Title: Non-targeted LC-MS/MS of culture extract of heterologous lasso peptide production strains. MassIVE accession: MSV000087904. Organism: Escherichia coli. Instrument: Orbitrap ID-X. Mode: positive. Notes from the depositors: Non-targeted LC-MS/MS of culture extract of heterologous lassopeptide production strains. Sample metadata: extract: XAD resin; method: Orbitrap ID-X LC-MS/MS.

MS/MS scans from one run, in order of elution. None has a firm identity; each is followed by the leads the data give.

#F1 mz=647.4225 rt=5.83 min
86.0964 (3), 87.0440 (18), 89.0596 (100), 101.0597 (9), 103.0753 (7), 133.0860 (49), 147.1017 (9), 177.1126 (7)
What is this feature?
Ion formula probably C30H63O14+. Likely class: Organooxygen compounds.
Annotated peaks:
  177.1126: C8H17O4+
  147.1017: C7H15O3+
  103.0753: C5H11O2+
  101.0597: C5H9O2+
  89.0596: C4H9O2+
  87.0440: C4H7O2+

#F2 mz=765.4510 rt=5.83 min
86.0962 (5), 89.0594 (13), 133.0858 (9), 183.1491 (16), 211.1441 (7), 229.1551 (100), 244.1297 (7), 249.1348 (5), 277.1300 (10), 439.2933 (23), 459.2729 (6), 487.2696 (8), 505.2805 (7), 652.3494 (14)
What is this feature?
Small ions: 89.0594 C4H9O2+, 86.0962 C5H12N+. No confident formula. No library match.

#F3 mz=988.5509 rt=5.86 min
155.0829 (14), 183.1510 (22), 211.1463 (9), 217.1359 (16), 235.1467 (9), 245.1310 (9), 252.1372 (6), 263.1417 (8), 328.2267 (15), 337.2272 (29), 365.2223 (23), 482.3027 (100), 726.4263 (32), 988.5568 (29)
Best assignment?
Ion C51H74N9O11+, likely [M+H]+ of C51H73N9O11; structure open.
Annotated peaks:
  988.5568: precursor
  365.2223: C23H29N2O2+
  337.2272: C22H29N2O+
  328.2267: C21H30NO2+

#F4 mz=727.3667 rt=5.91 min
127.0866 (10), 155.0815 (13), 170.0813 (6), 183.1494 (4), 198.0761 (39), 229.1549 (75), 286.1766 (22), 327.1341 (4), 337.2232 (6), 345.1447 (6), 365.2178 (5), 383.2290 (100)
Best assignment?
Small ions: 170.0813 C8H12NO3+, 155.0815 C7H11N2O2+, 127.0866 C6H11N2O+. No confident formula. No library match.

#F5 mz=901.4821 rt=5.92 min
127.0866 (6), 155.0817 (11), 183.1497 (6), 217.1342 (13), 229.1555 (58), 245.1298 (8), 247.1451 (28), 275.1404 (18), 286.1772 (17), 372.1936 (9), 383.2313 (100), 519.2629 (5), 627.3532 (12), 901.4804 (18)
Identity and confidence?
Ion C47H65N8O10+, likely [M+H]+ of C47H64N8O10; structure open. Likely class: Carboxylic acids and derivatives. This scan alone may not settle the call.
Annotated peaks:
  901.4804: precursor
  383.2313: C19H27N8O+
  275.1404: C15H19N2O3+
  247.1451: C14H19N2O2+
  229.1555: C11H21N2O3+
  217.1342: C13H17N2O+
  183.1497: C10H19N2O+
  155.0817: C7H11N2O2+
  127.0866: C6H11N2O+

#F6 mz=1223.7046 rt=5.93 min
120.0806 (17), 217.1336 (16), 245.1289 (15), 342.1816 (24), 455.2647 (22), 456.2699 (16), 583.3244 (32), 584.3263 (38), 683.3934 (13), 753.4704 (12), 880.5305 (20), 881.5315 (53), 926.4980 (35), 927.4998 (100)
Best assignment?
Small ions: 120.0806 C8H10N+. Often a marker: 120.0806 (phenylalanine immonium); isomers are possible. No confident formula. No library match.

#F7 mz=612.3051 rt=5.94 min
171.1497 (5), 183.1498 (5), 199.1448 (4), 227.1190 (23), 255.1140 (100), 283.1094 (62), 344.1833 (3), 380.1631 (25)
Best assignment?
Ion formula probably C31H42N5O8+. This ion alone may not settle the call.
Annotated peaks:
  380.1631: C23H24O5+•
  283.1094: C19H13N3+•
  255.1140: C15H15N2O2+
  227.1190: C14H15N2O+
  183.1498: C10H19N2O+
  171.1497: C9H19N2O+

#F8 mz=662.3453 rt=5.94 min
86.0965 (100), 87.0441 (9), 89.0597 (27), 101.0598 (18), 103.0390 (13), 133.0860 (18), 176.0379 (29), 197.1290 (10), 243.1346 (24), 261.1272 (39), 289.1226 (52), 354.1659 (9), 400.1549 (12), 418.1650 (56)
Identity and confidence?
Small ions: 103.0390 C4H7O3+, 101.0598 C5H9O2+, 89.0597 C4H9O2+, 87.0441 C4H7O2+, 86.0965 C5H12N+. Often a marker: 89.0597 (polyethylene glycol unit), 86.0965 (leucine or isoleucine immonium); isomers are possible. No confident formula. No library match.
